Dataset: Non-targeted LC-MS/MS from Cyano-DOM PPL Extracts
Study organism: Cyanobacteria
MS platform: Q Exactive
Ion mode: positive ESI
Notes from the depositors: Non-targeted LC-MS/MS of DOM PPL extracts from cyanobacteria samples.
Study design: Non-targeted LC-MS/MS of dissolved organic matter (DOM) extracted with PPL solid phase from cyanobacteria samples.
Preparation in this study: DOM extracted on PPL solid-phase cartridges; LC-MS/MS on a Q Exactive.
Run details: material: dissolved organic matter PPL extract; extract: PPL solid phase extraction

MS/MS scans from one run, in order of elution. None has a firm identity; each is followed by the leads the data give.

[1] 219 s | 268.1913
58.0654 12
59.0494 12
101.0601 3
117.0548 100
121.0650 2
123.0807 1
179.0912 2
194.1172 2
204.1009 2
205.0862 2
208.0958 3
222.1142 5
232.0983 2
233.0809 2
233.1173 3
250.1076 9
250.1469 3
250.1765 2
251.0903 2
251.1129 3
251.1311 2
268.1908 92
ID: Likely formula C15H25NO3 ([M+H]+, ion C15H26NO3+).
Fragment ions: m/z 268.1908 C15H26NO3+ (precursor); m/z 117.0548 C5H9O3+; m/z 59.0494 C3H7O+; m/z 58.0654 C3H8N+

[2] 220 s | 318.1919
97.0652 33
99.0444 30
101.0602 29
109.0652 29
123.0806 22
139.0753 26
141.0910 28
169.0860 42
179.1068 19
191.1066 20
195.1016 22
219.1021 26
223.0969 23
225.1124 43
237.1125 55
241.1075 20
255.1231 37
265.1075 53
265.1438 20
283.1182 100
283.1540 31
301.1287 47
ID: Tentative composition C15H28NO6+.
Fragment ions: m/z 283.1540 C15H23O5+ loss of H2O + NH3; m/z 265.1438 C15H21O4+ loss of 2 H2O + NH3; m/z 255.1231 C13H19O5+ loss of C2H9NO; m/z 241.1075 C12H17O5+ loss of C3H11NO; m/z 237.1125 C13H17O4+ loss of C2H11NO2; m/z 225.1124 C12H17O4+ loss of C3H11NO2; m/z 223.0969 C12H15O4+ loss of C3H13NO2; m/z 219.1021 C13H15O3+ loss of C2H13NO3; m/z 191.1066 C12H15O2+; m/z 169.0860 C9H13O3+; m/z 141.0910 C8H13O2+; m/z 139.0753 C8H11O2+; m/z 123.0806 C8H11O+; m/z 109.0652 C7H9O+; m/z 101.0602 C5H9O2+; m/z 99.0444 C5H7O2+; m/z 97.0652 C6H9O+

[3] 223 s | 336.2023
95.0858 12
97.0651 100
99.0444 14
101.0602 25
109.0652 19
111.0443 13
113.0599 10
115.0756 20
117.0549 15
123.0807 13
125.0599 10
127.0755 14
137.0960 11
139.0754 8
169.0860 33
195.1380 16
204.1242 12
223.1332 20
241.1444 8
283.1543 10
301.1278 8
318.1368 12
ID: Likely formula C15H26O7 ([M+NH4]+, ion C15H30NO7+).
Fragment ions: m/z 283.1543 C15H23O5+ loss of 2 H2O + NH3; m/z 241.1444 C13H21O4+ loss of C2H9NO3; m/z 223.1332 C13H19O3+; m/z 204.1242 C9H18NO4+; m/z 195.1380 C12H19O2+; m/z 169.0860 C9H13O3+; m/z 139.0754 C8H11O2+; m/z 137.0960 C9H13O+; m/z 127.0755 C7H11O2+; m/z 125.0599 C7H9O2+; m/z 123.0807 C8H11O+; m/z 117.0549 C5H9O3+; m/z 115.0756 C6H11O2+; m/z 113.0599 C6H9O2+; m/z 111.0443 C6H7O2+; m/z 109.0652 C7H9O+; m/z 101.0602 C5H9O2+; m/z 99.0444 C5H7O2+; m/z 97.0651 C6H9O+; m/z 95.0858 C7H11+

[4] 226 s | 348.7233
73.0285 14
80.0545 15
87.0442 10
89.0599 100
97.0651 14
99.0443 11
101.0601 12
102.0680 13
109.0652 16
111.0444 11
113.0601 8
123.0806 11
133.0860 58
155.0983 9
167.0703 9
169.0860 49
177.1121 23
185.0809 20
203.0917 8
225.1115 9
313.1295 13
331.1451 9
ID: Low-mass fragments fit 89.0599 C4H9O2+, 87.0442 C4H7O2+, 73.0285 C3H5O2+. Possible markers: 89.0599 (polyethylene glycol unit).

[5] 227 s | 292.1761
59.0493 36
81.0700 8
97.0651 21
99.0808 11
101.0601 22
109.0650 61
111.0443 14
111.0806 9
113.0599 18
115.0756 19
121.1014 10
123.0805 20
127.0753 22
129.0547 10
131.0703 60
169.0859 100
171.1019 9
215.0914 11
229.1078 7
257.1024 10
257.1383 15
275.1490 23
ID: Likely formula C13H22O6 ([M+NH4]+, ion C13H26NO6+).
Fragment ions: m/z 275.1490 C13H23O6+ loss of NH3; m/z 257.1383 C13H21O5+ loss of H2O + NH3; m/z 229.1078 C11H17O5+ loss of C2H9NO; m/z 215.0914 C10H15O5+ loss of C3H11NO; m/z 171.1019 C9H15O3+; m/z 131.0703 C6H11O3+; m/z 129.0547 C6H9O3+; m/z 127.0753 C7H11O2+; m/z 123.0805 C8H11O+; m/z 121.1014 C9H13+; m/z 115.0756 C6H11O2+; m/z 113.0599 C6H9O2+; m/z 111.0806 C7H11O+; m/z 111.0443 C6H7O2+; m/z 109.0650 C7H9O+; m/z 101.0601 C5H9O2+; m/z 99.0808 C6H11O+; m/z 97.0651 C6H9O+; m/z 81.0700 C6H9+; m/z 59.0493 C3H7O+

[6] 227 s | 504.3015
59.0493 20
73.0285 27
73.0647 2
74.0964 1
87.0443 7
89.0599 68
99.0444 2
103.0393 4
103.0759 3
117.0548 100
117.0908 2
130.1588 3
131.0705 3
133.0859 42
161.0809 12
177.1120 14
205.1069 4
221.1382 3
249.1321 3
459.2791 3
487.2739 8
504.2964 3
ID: Likely COC(=O)COCCOCCOCCOCCOCCOCCOCCOCCOCCO (C21H42O12, [M+NH4]+). Class: Carboxylic acids and derivatives.
Possible structures for C21H42O12 [M+NH4]+ (probability): 77% COC(=O)COCCOCCOCCOCCOCCOCCOCCOCCOCCO; 23% not listed
Fragment ions: m/z 504.2964 C21H46NO12+ (precursor); m/z 487.2739 C21H43O12+ loss of NH3; m/z 205.1069 C9H17O5+; m/z 177.1120 C8H17O4+ (piece *CCOCCOCCOCCO); m/z 161.0809 C7H13O4+; m/z 133.0859 C6H13O3+ (piece *CCOCCOCCO); m/z 117.0548 C5H9O3+; m/z 103.0393 C4H7O3+; m/z 89.0599 C4H9O2+ (piece *CCOCCO); m/z 87.0443 C4H7O2+; m/z 73.0285 C3H5O2+; m/z 59.0493 C3H7O+

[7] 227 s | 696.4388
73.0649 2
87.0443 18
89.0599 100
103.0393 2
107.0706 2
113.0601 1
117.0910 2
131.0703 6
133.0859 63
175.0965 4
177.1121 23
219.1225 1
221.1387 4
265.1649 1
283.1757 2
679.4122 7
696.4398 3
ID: Likely HO-PEG15-OH, OCCOCCOCCOCCOCCOCCOCCOCCOCCOCCOCCOCCOCCOCCOCCO (C30H62O16, [M+NH4]+). Class: Organooxygen compounds.
Possible structures for C30H62O16 [M+NH4]+ (probability): 89% HO-PEG15-OH, OCCOCCOCCOCCOCCOCCOCCOCCOCCOCCOCCOCCOCCOCCOCCO; 11% not listed
Fragment ions: m/z 696.4398 C30H66NO16+ (precursor); m/z 679.4122 C30H63O16+ loss of NH3; m/z 177.1121 C8H17O4+ (piece *CCOCCOCCOCCO); m/z 133.0859 C6H13O3+ (piece *CCOCCOCCO); m/z 131.0703 C6H11O3+; m/z 89.0599 C4H9O2+ (piece *CCOCCO); m/z 87.0443 C4H7O2+

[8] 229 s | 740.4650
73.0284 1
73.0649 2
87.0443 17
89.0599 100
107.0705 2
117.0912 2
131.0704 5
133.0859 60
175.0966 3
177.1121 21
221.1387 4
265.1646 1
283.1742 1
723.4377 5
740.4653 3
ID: Likely HO-PEG16-OH, OCCOCCOCCOCCOCCOCCOCCOCCOCCOCCOCCOCCOCCOCCOCCOCCO (C32H66O17, [M+NH4]+). Class: Organooxygen compounds.
Possible structures for C32H66O17 [M+NH4]+ (probability): 84% HO-PEG16-OH, OCCOCCOCCOCCOCCOCCOCCOCCOCCOCCOCCOCCOCCOCCOCCOCCO; 16% not listed
Fragment ions: m/z 740.4653 C32H70NO17+ (precursor); m/z 723.4377 C32H67O17+ loss of NH3; m/z 221.1387 C10H21O5+ (piece *CCOCCOCCOCCOCCO); m/z 177.1121 C8H17O4+ (piece *CCOCCOCCOCCO); m/z 133.0859 C6H13O3+ (piece *CCOCCOCCO); m/z 131.0704 C6H11O3+; m/z 89.0599 C4H9O2+ (piece *CCOCCO); m/z 87.0443 C4H7O2+

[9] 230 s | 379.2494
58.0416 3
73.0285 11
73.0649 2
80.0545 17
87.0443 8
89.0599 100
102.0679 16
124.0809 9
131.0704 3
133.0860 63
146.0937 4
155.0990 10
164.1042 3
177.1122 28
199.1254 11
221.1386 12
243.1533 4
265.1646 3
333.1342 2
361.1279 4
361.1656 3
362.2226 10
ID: Tentative composition C22H35O5+.
Fragment ions: m/z 87.0443 C4H7O2+; m/z 73.0285 C3H5O2+

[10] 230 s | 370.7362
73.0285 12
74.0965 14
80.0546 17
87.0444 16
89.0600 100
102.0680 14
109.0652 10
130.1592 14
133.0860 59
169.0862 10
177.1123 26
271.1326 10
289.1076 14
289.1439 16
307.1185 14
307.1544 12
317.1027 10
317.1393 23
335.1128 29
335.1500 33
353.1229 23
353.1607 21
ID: Low-mass fragments fit 130.1592 C8H20N+, 89.0600 C4H9O2+, 87.0444 C4H7O2+, 74.0965 C4H12N+, 73.0285 C3H5O2+. Possible markers: 89.0600 (polyethylene glycol unit).

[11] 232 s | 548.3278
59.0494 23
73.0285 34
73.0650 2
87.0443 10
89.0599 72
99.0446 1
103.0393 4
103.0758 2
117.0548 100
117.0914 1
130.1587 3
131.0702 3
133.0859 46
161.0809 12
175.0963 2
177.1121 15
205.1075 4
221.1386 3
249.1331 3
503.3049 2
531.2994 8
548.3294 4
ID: Likely COC(=O)COCCOCCOCCOCCOCCOCCOCCOCCOCCOCCO (C23H46O13, [M+NH4]+). Class: Carboxylic acids and derivatives.
Possible structures for C23H46O13 [M+NH4]+ (probability): 71% COC(=O)COCCOCCOCCOCCOCCOCCOCCOCCOCCOCCO; 4% O=C(O)CCOCCOCCOCCOCCOCCOCCOCCOCCOCCOCCO; 25% not listed
Fragment ions: m/z 548.3294 C23H50NO13+ (precursor); m/z 531.2994 C23H47O13+ loss of NH3; m/z 177.1121 C8H17O4+ (piece *CCOCCOCCOCCO); m/z 161.0809 C7H13O4+; m/z 133.0859 C6H13O3+ (piece *CCOCCOCCO); m/z 117.0548 C5H9O3+; m/z 103.0393 C4H7O3+; m/z 89.0599 C4H9O2+ (piece *CCOCCO); m/z 87.0443 C4H7O2+; m/z 73.0285 C3H5O2+; m/z 59.0494 C3H7O+

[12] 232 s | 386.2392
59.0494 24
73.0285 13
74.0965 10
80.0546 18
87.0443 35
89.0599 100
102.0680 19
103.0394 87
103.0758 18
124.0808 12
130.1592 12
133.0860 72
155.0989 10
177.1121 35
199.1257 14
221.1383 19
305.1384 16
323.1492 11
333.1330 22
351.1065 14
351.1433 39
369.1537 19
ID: Likely formula C16H32O9 ([M+NH4]+, ion C16H36NO9+).
Fragment ions: m/z 221.1383 C10H21O5+; m/z 177.1121 C8H17O4+; m/z 133.0860 C6H13O3+; m/z 103.0758 C5H11O2+; m/z 103.0394 C4H7O3+; m/z 89.0599 C4H9O2+; m/z 87.0443 C4H7O2+; m/z 73.0285 C3H5O2+; m/z 59.0494 C3H7O+

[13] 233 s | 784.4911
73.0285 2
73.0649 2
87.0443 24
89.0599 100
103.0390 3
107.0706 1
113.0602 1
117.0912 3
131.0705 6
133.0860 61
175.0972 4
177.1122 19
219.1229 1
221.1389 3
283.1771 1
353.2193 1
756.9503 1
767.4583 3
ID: Likely HO-PEG17-OH, OCCOCCOCCOCCOCCOCCOCCOCCOCCOCCOCCOCCOCCOCCOCCOCCOCCO (C34H70O18, [M+NH4]+). Class: Organooxygen compounds.
Possible structures for C34H70O18 [M+NH4]+ (probability): 87% HO-PEG17-OH, OCCOCCOCCOCCOCCOCCOCCOCCOCCOCCOCCOCCOCCOCCOCCOCCOCCO; 13% not listed
Fragment ions: m/z 177.1122 C8H17O4+ (piece *CCOCCOCCOCCO); m/z 133.0860 C6H13O3+ (piece *CCOCCOCCO); m/z 131.0705 C6H11O3+; m/z 89.0599 C4H9O2+ (piece *CCOCCO); m/z 87.0443 C4H7O2+

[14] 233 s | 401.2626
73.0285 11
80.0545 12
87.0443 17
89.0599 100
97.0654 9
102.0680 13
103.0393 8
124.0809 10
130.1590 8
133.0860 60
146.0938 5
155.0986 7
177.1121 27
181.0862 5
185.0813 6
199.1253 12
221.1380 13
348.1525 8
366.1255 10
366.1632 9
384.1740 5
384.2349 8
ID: Low-mass fragments fit 130.1590 C8H20N+, 103.0393 C4H7O3+, 97.0654 C6H9O+, 89.0599 C4H9O2+, 87.0443 C4H7O2+, 73.0285 C3H5O2+. Possible markers: 89.0599 (polyethylene glycol unit).

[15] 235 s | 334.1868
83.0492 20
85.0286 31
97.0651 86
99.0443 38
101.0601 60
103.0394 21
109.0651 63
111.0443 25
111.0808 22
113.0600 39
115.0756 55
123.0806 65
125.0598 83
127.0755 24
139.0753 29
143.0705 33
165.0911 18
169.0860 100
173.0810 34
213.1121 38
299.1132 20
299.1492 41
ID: Likely formula C15H24O7 ([M+NH4]+, ion C15H28NO7+). A better scan would help confirm this.
Fragment ions: m/z 299.1492 C15H23O6+ loss of H2O + NH3; m/z 213.1121 C11H17O4+; m/z 173.0810 C8H13O4+; m/z 169.0860 C9H13O3+; m/z 165.0911 C10H13O2+; m/z 143.0705 C7H11O3+; m/z 139.0753 C8H11O2+; m/z 127.0755 C7H11O2+; m/z 125.0598 C7H9O2+; m/z 123.0806 C8H11O+; m/z 115.0756 C6H11O2+; m/z 113.0600 C6H9O2+; m/z 111.0808 C7H11O+; m/z 111.0443 C6H7O2+; m/z 109.0651 C7H9O+; m/z 103.0394 C4H7O3+; m/z 101.0601 C5H9O2+; m/z 99.0443 C5H7O2+; m/z 97.0651 C6H9O+; m/z 85.0286 C4H5O2+; m/z 83.0492 C5H7O+

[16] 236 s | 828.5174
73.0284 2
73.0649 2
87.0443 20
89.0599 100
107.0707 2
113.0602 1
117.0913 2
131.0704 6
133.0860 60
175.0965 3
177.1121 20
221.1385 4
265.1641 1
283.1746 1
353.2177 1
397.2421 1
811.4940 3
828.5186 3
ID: Likely OCCOCCOCCOCCOCCOCCOCCOCCOCCOCCOCCOCCOCCOCCOCCOCCOCCOCCO (C36H74O19, [M+NH4]+). Class: Organooxygen compounds.
Possible structures for C36H74O19 [M+NH4]+ (probability): 70% OCCOCCOCCOCCOCCOCCOCCOCCOCCOCCOCCOCCOCCOCCOCCOCCOCCOCCO; 30% not listed
Fragment ions: m/z 828.5186 C36H78NO19+ (precursor); m/z 221.1385 C10H21O5+ (piece *CCOCCOCCOCCOCCO); m/z 177.1121 C8H17O4+ (piece *CCOCCOCCOCCO); m/z 133.0860 C6H13O3+ (piece *CCOCCOCCO); m/z 131.0704 C6H11O3+; m/z 89.0599 C4H9O2+ (piece *CCOCCO); m/z 87.0443 C4H7O2+

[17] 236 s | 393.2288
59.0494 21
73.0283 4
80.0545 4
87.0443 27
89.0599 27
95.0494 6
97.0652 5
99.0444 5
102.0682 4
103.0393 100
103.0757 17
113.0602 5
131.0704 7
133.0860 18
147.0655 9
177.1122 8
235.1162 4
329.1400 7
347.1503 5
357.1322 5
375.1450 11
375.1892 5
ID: Tentative formulas, best first: C22H33O6+, score 0.49. Low-mass fragments fit 103.0393 C4H7O3+, 89.0599 C4H9O2+, 87.0443 C4H7O2+, 59.0494 C3H7O+. Possible markers: 89.0599 (polyethylene glycol unit).

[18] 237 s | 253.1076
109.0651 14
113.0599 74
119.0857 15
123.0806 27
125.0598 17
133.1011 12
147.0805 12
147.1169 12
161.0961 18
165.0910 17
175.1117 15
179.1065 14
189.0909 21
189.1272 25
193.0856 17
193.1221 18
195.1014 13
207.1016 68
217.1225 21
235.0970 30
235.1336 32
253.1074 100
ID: Likely formula C13H16O5 ([M+H]+, ion C13H17O5+).
Fragment ions: m/z 253.1074 C13H17O5+ (precursor); m/z 235.0970 C13H15O4+ loss of H2O; m/z 207.1016 C12H15O3+ loss of CH2O2; m/z 195.1014 C11H15O3+ loss of C2H2O2; m/z 193.0856 C11H13O3+ loss of C2H4O2; m/z 189.0909 C12H13O2+ loss of CH2O2 + H2O; m/z 179.1065 C11H15O2+ loss of C2H2O3; m/z 175.1117 C12H15O+ loss of CH2O4; m/z 165.0910 C10H13O2+ loss of C3H4O3; m/z 161.0961 C11H13O+ loss of C2H4O4; m/z 147.1169 C11H15+; m/z 147.0805 C10H11O+; m/z 133.1011 C10H13+; m/z 125.0598 C7H9O2+; m/z 123.0806 C8H11O+; m/z 119.0857 C9H11+; m/z 113.0599 C6H9O2+; m/z 109.0651 C7H9O+

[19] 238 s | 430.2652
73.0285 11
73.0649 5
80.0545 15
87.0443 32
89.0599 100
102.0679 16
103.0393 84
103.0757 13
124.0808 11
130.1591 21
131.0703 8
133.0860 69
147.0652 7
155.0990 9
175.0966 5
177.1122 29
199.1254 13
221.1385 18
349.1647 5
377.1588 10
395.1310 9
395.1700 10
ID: Tentative composition C18H40NO10+.
Fragment ions: m/z 221.1385 C10H21O5+; m/z 177.1122 C8H17O4+; m/z 175.0966 C8H15O4+; m/z 147.0652 C6H11O4+; m/z 133.0860 C6H13O3+; m/z 131.0703 C6H11O3+; m/z 103.0757 C5H11O2+; m/z 103.0393 C4H7O3+; m/z 89.0599 C4H9O2+; m/z 87.0443 C4H7O2+; m/z 73.0649 C4H9O+; m/z 73.0285 C3H5O2+

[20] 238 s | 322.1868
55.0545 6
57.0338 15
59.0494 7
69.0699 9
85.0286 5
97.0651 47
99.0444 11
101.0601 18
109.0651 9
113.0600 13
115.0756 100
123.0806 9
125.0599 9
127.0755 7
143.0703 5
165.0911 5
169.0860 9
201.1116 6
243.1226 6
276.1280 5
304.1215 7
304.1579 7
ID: Likely formula C14H24O7 ([M+NH4]+, ion C14H28NO7+).
Fragment ions: m/z 243.1226 C12H19O5+ loss of C2H9NO2; m/z 201.1116 C10H17O4+; m/z 169.0860 C9H13O3+; m/z 165.0911 C10H13O2+; m/z 143.0703 C7H11O3+; m/z 127.0755 C7H11O2+; m/z 125.0599 C7H9O2+; m/z 123.0806 C8H11O+; m/z 115.0756 C6H11O2+; m/z 113.0600 C6H9O2+; m/z 109.0651 C7H9O+; m/z 101.0601 C5H9O2+; m/z 99.0444 C5H7O2+; m/z 97.0651 C6H9O+; m/z 85.0286 C4H5O2+; m/z 69.0699 C5H9+; m/z 59.0494 C3H7O+; m/z 57.0338 C3H5O+; m/z 55.0545 C4H7+

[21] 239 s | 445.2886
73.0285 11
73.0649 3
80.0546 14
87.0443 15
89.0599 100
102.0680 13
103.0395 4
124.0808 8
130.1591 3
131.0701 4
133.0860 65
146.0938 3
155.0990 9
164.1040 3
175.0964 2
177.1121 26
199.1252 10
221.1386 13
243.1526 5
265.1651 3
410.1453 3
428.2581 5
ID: Low-mass fragments fit 89.0599 C4H9O2+, 87.0443 C4H7O2+, 73.0285 C3H5O2+. Possible markers: 89.0599 (polyethylene glycol unit).

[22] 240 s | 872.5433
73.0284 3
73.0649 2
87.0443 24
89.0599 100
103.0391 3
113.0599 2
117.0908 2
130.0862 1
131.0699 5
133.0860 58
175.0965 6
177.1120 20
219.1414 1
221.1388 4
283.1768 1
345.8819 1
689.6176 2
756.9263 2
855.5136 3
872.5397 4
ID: Likely OCCOCCOCCOCCOCCOCCOCCOCCOCCOCCOCCOCCOCCOCCOCCOCCOCCOCCOCCO (C38H78O20, [M+NH4]+). Class: Organooxygen compounds.
Possible structures for C38H78O20 [M+NH4]+ (probability): 73% OCCOCCOCCOCCOCCOCCOCCOCCOCCOCCOCCOCCOCCOCCOCCOCCOCCOCCOCCO; 27% not listed
Fragment ions: m/z 872.5397 C38H82NO20+ (precursor); m/z 221.1388 C10H21O5+ (piece *CCOCCOCCOCCOCCO); m/z 177.1120 C8H17O4+ (piece *CCOCCOCCOCCO); m/z 175.0965 C8H15O4+; m/z 133.0860 C6H13O3+ (piece *CCOCCOCCO); m/z 131.0699 C6H11O3+; m/z 89.0599 C4H9O2+ (piece *CCOCCO); m/z 87.0443 C4H7O2+
